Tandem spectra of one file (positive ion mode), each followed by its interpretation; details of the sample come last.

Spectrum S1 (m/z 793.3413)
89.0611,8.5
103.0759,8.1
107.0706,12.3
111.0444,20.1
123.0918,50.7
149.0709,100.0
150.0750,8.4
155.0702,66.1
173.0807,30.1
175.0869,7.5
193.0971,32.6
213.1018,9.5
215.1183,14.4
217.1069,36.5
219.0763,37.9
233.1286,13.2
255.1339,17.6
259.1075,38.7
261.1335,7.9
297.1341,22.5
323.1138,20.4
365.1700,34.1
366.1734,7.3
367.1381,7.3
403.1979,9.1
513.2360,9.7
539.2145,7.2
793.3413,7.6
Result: By mass alone: 107.0706 C4H11O3+, 89.0611 C4H9O2+. Formula: undetermined. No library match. RT = 5.1 min

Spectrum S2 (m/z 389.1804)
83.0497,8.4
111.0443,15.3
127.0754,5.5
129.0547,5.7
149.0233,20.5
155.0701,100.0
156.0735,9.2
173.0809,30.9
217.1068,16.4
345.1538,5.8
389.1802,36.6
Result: Fragment formulas: 217.1068 C10H17O5+, 149.0233 C8H5O3+, 111.0443 C6H7O2+, 83.0497 C5H7O+. [M+H]+ of C18H28O9; best candidate, uncertain: 1,4,7,14,17-pentaoxacyclotricosane-8,13,18,23-tetrone, O=C1CCCCC(=O)OCCOC(=O)CCCCC(=O)OCCOCCO1. Estimated probability 0.65. RT = 5.2 min.
Chance of each structure for C18H28O9 [M+H]+: 1,4,7,14,17-pentaoxacyclotricosane-8,13,18,23-tetrone, O=C1CCCCC(=O)OCCOC(=O)CCCCC(=O)OCCOCCO1: 0.65; other: 0.35

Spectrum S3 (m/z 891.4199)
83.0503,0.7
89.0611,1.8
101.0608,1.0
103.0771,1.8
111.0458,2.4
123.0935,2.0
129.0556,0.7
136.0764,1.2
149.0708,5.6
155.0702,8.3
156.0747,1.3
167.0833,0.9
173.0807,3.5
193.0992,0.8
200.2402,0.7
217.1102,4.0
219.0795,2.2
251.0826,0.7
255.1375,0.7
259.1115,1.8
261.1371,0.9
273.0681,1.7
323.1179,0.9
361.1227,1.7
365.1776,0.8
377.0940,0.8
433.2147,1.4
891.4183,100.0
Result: Best ion formula, uncertain: C40H68NaO20+. Another ion of the same compound would help confirm this. Estimated probability 0.80. RT = 5.0 min

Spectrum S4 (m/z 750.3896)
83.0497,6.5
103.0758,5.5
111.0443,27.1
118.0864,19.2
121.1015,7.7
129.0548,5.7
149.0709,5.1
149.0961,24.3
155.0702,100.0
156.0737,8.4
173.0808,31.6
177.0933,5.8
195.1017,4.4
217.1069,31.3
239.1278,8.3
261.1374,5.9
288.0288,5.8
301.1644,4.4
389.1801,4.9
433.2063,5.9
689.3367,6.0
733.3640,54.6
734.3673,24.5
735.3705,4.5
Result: Losses from the precursor: NH3 to 733.3640. By mass alone: 118.0864 C5H12NO2+. Ranked ion formulas (unconfirmed): C48H52N3O5+ (96% of fragment height). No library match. RT = 5.3 min

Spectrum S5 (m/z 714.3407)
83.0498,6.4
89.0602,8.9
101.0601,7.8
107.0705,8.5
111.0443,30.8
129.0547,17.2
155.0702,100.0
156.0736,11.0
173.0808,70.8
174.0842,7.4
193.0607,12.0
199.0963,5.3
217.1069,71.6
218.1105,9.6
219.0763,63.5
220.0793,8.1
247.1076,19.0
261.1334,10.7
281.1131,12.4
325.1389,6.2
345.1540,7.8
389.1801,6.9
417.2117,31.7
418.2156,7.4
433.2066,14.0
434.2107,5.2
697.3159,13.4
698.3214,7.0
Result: Losses from the precursor: NH3 to 697.3159. By mass alone: 107.0705 C4H11O3+, 89.0602 C4H9O2+. Formula: undetermined. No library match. RT = 5.2 min

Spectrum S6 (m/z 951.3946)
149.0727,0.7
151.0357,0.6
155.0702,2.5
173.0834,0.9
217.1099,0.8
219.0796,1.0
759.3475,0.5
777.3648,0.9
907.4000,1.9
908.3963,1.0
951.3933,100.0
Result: Losses from the precursor: HNCO to 908.3963, CO2 to 907.4000. Formula: undetermined. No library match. RT = 5.2 min

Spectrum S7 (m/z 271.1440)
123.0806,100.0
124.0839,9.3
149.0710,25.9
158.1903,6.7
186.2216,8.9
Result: C16H19N2O2+; most likely C16H18N2O2 as [M+H]+. No structure assigned. Estimated probability 0.80. RT = 5.3 min

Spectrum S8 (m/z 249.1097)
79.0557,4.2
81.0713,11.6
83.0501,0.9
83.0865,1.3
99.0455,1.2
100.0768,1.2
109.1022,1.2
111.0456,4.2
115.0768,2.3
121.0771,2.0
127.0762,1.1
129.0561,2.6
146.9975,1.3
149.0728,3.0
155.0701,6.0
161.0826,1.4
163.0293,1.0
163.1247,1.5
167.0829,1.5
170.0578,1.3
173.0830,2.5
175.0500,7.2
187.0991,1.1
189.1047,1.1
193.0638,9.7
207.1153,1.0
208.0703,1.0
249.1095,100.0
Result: C12H18NaO4+; most likely C12H18O4 as [M+Na]+. No structure assigned. Estimated probability 0.90. RT = 5.3 min

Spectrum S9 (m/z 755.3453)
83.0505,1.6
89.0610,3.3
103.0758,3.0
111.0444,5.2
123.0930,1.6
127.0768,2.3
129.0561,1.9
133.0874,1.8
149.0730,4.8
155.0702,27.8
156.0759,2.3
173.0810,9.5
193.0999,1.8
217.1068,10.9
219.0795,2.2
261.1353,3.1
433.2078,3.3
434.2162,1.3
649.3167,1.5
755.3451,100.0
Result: Best ion formula, uncertain: C35H56NaO16+. This spectrum alone may not be enough to confirm it. Estimated probability 0.54. RT = 5.3 min

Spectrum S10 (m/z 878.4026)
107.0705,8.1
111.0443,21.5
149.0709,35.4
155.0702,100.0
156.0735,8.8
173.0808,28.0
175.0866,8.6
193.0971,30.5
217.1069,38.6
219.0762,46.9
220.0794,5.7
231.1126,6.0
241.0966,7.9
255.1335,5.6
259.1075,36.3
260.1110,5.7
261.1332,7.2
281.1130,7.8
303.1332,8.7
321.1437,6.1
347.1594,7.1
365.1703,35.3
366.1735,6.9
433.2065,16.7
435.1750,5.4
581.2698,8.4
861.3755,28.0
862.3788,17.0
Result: Losses from the precursor: NH3 to 861.3755. Fragments: 219.0762 C11H11N2O3+, 193.0971 C10H13N2O2+, 149.0709 C8H9N2O+. Best ion formula, uncertain: C41H60N5O16+. Estimated probability 0.58. RT = 5.1 min

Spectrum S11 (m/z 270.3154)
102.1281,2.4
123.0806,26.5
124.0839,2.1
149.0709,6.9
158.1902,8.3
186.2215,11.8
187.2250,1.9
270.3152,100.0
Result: Fragments: 186.2215 C12H28N+, 158.1902 C10H24N+, 102.1281 C6H16N+. The ion is C18H40N+. RT = 5.3 min

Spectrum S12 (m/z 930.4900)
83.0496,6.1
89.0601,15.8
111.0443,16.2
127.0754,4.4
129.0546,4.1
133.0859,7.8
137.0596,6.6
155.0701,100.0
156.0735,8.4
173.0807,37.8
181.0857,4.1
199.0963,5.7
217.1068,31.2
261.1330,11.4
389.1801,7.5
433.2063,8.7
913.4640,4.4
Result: Best ion formula, uncertain: C42H76NO21+. Estimated probability 0.58. RT = 5.0 min

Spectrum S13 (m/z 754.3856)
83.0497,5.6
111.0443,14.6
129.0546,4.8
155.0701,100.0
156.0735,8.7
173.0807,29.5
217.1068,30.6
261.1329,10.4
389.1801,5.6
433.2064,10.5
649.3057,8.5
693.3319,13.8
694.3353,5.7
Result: C34H60NO17+; most likely C34H56O17 as [M+NH4]+. No structure assigned. Estimated probability 0.84. RT = 5.2 min

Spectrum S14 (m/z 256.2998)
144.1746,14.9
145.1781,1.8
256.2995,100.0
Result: The ion is C17H38N+. Class: Organonitrogen compounds. Estimated probability 1.00. RT = 5.1 min

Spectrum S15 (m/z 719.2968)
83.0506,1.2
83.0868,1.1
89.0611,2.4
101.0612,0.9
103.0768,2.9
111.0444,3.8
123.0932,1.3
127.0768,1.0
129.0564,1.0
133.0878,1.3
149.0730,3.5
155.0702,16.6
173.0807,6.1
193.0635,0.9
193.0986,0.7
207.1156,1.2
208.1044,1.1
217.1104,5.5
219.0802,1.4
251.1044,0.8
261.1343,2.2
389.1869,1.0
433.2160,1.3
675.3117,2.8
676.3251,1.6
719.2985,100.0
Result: Losses from the precursor: CO2 to 675.3117. By mass alone: 123.0932 C7H11N2+, 89.0611 C4H9O2+, 83.0868 C6H11+. Formula: undetermined. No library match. RT = 5.2 min

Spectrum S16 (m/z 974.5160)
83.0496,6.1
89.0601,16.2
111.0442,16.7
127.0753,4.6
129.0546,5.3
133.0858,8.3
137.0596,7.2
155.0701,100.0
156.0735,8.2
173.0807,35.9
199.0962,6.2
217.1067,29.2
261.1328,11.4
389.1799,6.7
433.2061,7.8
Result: Best ion formula, uncertain: C44H80NO22+. Estimated probability 0.85. RT = 5.0 min

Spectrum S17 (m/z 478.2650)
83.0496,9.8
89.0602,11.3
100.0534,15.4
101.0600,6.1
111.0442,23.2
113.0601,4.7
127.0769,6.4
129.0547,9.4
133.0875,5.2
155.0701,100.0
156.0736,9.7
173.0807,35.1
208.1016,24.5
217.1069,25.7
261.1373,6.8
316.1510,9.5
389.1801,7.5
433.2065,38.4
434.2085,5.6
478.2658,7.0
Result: Losses from the precursor: C2H7N to 433.2065. C22H40NO10+; most likely C22H36O10 as [M+NH4]+. No structure assigned. A better scan would help confirm this. Estimated probability 0.79. RT = 5.1 min

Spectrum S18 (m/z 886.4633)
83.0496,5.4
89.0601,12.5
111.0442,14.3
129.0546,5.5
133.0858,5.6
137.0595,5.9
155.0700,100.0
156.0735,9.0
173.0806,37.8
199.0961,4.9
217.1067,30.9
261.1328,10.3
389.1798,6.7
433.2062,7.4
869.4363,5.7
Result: Fragments: 217.1067 C10H17O5+, 111.0442 C6H7O2+. Best ion formula, uncertain: C40H72NO20+. Estimated probability 0.84. RT = 5.0 min

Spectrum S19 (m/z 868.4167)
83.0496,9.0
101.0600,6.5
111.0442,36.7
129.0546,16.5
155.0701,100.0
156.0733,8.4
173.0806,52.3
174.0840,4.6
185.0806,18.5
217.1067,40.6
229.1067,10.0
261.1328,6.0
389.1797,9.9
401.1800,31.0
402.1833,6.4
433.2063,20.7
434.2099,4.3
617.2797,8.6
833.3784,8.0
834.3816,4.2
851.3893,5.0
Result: Best ion formula, uncertain: C39H66NO20+. Estimated probability 0.85. RT = 5.1 min

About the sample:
Sample origin: Homo sapiens
Acquired on: Q Exactive
Preparation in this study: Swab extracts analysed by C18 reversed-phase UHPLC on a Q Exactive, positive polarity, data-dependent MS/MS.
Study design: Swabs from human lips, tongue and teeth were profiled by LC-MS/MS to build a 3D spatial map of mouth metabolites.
Material: mouth swab
Method: C18 RP-UHPLC, Q Exactive, positive mode
Project: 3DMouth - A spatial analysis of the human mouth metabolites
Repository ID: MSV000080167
